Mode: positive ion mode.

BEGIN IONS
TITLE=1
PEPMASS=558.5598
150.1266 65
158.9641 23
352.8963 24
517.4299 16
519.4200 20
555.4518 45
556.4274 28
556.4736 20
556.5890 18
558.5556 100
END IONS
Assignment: Ion formula probably C36H73NNaO+. This ion alone may not settle the call. tR 14.4 min.

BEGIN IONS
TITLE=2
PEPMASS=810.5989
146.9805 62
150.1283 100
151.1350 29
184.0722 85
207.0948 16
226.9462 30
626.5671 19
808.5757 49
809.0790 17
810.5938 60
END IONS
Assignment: A weak lead: PC 38:4, C46H84NO8P, [M+H]+. tR 14.4 min.
Peak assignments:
  150.1283 = C10H16N+
  184.0722 = C5H15NO4P+
  810.5938 = C46H85NO8P+ (precursor)

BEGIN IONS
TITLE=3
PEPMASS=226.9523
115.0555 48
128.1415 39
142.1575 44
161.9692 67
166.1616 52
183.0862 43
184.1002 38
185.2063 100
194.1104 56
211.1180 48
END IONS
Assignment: No annotation. tR 14.5 min.

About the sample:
Source given for the study: mixed oral bacterial isolates
Instrument: maXis
Preparation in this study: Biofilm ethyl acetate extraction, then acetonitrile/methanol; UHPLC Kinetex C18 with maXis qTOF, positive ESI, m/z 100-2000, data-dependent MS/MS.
Material: biofilm extract
Study: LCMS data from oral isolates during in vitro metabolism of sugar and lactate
